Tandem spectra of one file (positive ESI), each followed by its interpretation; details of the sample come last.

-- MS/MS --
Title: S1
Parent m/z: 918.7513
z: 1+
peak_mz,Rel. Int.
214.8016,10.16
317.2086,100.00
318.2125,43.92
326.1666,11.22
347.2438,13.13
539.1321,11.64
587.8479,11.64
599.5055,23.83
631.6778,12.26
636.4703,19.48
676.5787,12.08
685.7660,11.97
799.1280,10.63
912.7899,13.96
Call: Composition C59H100NO6+; not identified further. Eluted at 1566 s.

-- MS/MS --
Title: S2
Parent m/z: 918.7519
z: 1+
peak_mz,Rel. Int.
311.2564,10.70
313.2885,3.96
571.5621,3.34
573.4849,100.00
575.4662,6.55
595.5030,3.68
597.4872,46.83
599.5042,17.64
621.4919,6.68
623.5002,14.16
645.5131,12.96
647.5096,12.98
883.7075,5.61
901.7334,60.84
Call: Best ion formula, uncertain: C59H100NO6+. Eluted at 1583 s.

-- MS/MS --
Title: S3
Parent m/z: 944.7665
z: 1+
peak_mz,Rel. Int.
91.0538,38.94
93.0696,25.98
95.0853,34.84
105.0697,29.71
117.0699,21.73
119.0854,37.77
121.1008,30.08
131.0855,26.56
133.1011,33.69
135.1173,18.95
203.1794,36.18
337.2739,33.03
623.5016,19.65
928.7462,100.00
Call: Composition C61H102NO6+; not identified further. Class: Glycerolipids. (p = 1.00). Eluted at 1584 s.
Annotated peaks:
  91.0538 C7H7+
  93.0696 C7H9+
  95.0853 C7H11+
  105.0697 C8H9+
  117.0699 C9H9+
  119.0854 C9H11+
  121.1008 C9H13+
  131.0855 C10H11+
  133.1011 C10H13+
  135.1173 C10H15+
  203.1794 C15H23+
  337.2739 C21H37O3+
  623.5016 C41H67O4+

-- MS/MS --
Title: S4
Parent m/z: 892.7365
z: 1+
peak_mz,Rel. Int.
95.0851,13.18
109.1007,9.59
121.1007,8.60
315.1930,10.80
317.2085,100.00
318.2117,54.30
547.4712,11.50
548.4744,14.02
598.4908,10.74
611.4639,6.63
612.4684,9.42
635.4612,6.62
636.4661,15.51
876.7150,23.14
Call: Composition C57H98NO6+; not identified further. A better scan would help confirm this. Eluted at 1571 s.

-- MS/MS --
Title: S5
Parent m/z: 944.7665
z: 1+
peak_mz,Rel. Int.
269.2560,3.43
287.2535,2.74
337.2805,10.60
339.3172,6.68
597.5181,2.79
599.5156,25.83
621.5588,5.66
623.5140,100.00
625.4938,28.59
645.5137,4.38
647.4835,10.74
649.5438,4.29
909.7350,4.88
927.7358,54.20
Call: Best ion formula, uncertain: C61H102NO6+. A better scan would help confirm this. Eluted at 1585 s.

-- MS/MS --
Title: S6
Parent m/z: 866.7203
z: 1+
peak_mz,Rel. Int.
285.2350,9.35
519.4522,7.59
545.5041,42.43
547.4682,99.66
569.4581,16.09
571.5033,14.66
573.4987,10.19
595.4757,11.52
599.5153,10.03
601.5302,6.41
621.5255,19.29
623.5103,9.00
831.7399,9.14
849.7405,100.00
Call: Best ion formula, uncertain: C55H96NO6+. Eluted at 1562 s.

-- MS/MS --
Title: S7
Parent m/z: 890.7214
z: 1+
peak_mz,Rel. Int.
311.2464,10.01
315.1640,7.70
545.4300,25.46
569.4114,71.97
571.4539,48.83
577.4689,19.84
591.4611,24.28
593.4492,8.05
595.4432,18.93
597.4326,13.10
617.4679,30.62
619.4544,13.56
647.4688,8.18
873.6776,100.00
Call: Best ion formula, uncertain: C57H96NO6+. Eluted at 1541 s.

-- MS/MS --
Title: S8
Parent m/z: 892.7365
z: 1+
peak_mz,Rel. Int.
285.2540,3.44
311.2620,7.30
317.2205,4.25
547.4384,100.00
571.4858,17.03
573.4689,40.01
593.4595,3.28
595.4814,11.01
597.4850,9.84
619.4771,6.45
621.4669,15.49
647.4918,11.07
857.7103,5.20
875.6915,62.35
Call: Composition C57H98NO6+; not identified further. Class: Glycerolipids. A better scan would help confirm this. (p = 0.91). Eluted at 1571 s.
Annotated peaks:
  547.4384 C37H57NO2+•
  571.4858 C41H63O+
  595.4814 C35H65NO6+•
  597.4850 C39H65O4+
  647.4918 C42H65NO4+•

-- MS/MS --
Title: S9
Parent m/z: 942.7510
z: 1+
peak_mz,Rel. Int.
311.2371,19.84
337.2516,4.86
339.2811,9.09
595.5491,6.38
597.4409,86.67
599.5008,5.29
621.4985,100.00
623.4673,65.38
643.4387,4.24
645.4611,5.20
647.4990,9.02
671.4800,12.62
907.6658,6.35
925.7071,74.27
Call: Best ion formula, uncertain: C61H100NO6+. Eluted at 1566 s.

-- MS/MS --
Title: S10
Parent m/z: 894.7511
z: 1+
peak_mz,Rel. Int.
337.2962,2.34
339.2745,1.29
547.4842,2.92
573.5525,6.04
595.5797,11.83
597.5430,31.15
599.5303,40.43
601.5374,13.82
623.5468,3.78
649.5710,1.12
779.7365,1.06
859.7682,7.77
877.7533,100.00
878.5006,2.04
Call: Best ion formula, uncertain: C57H100NO6+. (p = 0.80). Eluted at 1583 s.
Annotated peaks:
  595.5797 C42H75O+
  597.5430 C37H73O5+
  601.5374 C36H73O6+
  877.7533 C57H99NO5+•

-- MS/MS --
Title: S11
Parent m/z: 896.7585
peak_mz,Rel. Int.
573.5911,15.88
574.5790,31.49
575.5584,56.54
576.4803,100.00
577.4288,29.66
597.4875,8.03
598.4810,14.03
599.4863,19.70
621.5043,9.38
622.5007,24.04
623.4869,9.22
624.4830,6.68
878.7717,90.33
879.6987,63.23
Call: Best ion formula, uncertain: C57H100NO6+. The selected precursor is its M+2 isotope peak. Eluted at 1597 s.

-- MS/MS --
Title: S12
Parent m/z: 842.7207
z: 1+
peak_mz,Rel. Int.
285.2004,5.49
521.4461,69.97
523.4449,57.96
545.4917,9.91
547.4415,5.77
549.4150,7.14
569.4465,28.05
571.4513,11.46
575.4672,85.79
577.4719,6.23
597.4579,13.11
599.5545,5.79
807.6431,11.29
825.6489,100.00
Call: Best ion formula, uncertain: C53H96NO6+. Some main peaks are unassigned, so the spectrum may be mixed. Eluted at 1588 s.

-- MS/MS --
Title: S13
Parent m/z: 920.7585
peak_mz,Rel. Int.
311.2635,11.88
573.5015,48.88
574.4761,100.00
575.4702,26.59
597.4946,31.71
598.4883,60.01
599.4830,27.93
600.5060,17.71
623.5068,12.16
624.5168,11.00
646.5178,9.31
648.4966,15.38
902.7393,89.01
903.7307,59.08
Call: Best ion formula, uncertain: C59H100NO6+. The selected precursor is its M+2 isotope peak. Eluted at 1580 s.

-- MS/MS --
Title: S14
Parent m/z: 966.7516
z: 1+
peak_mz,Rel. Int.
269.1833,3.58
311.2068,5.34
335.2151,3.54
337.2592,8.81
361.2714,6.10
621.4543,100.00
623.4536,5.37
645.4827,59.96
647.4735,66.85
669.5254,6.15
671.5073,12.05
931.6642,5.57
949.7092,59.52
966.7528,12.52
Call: Best ion formula, uncertain: C63H100NO6+. Eluted at 1548 s.

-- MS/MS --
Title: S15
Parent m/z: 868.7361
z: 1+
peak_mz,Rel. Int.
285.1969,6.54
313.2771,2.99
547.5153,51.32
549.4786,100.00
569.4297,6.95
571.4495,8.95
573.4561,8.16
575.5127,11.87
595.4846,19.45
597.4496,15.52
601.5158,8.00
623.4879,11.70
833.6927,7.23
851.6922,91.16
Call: Composition C55H98NO6+; not identified further. A better scan would help confirm this. Eluted at 1590 s.

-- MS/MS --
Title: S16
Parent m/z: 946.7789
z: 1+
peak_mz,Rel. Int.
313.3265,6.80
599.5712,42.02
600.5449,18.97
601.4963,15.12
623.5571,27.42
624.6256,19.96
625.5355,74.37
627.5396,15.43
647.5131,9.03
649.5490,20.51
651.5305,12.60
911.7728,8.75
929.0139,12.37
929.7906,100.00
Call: Best ion formula, uncertain: C61H104NO6+. A better scan would help confirm this. Eluted at 1600 s.

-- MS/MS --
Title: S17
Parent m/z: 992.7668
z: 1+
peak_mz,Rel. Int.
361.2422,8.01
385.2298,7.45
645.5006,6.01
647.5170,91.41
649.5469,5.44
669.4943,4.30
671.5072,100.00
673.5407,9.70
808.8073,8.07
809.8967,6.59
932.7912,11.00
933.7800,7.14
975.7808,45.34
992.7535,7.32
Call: Best ion formula, uncertain: C65H102NO6+. Class: Glycerolipids. (p = 0.76). Eluted at 1564 s.
Annotated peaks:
  645.5006 C47H65O+
  647.5170 C47H67O+
  671.5072 C48H65NO+•
  673.5407 C42H73O6+

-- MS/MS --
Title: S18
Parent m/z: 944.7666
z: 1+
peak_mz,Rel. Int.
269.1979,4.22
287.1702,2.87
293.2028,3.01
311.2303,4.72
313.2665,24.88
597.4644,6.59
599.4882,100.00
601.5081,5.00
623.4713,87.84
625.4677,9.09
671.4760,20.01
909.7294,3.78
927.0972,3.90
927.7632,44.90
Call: Best ion formula, uncertain: C61H102NO6+. Class: Glycerolipids. (p = 0.78). Eluted at 1600 s.
Annotated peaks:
  597.4644 C42H61O2+
  599.4882 C38H65NO4+•
  927.7632 C61H101NO5+•

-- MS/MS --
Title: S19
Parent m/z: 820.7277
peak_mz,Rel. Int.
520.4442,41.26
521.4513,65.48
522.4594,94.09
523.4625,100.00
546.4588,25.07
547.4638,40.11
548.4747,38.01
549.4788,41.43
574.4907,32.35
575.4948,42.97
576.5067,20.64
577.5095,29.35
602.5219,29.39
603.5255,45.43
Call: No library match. No confident formula. Eluted at 1594 s.

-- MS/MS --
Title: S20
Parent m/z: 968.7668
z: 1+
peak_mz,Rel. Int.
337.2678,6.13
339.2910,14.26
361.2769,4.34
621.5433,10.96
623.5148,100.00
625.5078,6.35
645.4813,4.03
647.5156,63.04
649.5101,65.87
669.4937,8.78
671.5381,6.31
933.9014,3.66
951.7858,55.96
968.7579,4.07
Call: Best ion formula, uncertain: C63H102NO6+. Eluted at 1577 s.

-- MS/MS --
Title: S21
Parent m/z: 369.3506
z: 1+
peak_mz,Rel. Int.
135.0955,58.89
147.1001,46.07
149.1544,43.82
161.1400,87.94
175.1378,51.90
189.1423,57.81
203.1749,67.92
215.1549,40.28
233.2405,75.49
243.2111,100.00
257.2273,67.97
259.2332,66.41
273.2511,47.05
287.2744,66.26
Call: Best ion formula, uncertain: C27H45+. Some main peaks are unassigned, so the spectrum may be mixed. Eluted at 1537 s.

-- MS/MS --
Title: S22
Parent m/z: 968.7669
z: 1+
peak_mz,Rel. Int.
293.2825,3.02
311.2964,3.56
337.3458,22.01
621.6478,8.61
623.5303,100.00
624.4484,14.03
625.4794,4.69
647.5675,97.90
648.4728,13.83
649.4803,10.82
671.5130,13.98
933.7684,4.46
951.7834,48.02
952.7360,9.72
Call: Best ion formula, uncertain: C63H102NO6+. Eluted at 1569 s.

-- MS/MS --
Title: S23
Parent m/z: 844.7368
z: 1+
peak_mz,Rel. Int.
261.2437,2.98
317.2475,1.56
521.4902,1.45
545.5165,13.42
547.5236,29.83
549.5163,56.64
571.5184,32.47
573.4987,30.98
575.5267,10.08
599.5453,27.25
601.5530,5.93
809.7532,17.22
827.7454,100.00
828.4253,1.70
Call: Composition C53H98NO6+; not identified further. A better scan would help confirm this. Eluted at 1601 s.

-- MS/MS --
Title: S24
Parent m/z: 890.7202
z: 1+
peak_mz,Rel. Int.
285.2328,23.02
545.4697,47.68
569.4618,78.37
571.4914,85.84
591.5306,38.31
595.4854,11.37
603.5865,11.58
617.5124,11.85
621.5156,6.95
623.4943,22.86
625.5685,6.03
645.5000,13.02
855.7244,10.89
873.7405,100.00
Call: Composition C57H96NO6+; not identified further. Eluted at 1553 s.

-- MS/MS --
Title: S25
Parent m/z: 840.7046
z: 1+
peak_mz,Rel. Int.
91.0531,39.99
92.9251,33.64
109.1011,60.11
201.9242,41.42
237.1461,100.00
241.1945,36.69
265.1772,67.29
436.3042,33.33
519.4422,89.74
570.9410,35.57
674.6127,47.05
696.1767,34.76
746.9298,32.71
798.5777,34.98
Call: Composition C53H94NO6+; not identified further. Eluted at 1549 s.

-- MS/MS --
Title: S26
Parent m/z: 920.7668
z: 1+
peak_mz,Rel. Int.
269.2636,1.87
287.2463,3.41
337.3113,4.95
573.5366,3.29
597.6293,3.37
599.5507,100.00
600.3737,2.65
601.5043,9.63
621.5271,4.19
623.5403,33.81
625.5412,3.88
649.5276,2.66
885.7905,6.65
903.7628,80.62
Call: Best ion formula, uncertain: C59H102NO6+. Eluted at 1592 s.

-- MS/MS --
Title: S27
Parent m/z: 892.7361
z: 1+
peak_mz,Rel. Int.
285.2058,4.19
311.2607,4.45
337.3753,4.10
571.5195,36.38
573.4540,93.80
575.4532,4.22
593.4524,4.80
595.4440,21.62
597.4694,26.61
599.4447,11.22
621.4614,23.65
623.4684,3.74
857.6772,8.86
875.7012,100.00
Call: Best ion formula, uncertain: C57H98NO6+. Eluted at 1562 s.

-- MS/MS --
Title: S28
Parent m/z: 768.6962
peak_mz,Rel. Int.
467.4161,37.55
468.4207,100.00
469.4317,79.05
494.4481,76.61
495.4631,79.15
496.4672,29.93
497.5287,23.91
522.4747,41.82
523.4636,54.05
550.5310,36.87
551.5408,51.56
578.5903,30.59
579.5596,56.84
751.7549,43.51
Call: Best ion formula, uncertain: C47H92NO6+. The selected precursor is its M+2 isotope peak. Eluted at 1588 s.

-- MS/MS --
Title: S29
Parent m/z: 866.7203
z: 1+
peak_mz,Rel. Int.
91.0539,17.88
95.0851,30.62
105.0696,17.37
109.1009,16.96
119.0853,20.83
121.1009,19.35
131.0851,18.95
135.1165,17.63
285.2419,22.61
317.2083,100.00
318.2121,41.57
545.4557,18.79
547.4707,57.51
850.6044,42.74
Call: Composition C55H96NO6+; not identified further. Class: Glycerolipids. (p = 1.00). Eluted at 1562 s.
Annotated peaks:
  91.0539 C7H7+
  95.0851 C7H11+
  105.0696 C8H9+
  109.1009 C8H13+
  119.0853 C9H11+
  121.1009 C9H13+
  131.0851 C10H11+
  135.1165 C10H15+
  285.2419 C17H33O3+
  545.4557 C35H61O4+
  547.4707 C35H63O4+

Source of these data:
Species: Homo sapiens
Study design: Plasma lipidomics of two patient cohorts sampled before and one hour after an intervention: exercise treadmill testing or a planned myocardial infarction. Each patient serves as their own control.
Sample: extract: modified Folch chloroform/methanol; method: LC-MS positive mode, Orbitrap Velos, CSH column; material: plasma
Dataset: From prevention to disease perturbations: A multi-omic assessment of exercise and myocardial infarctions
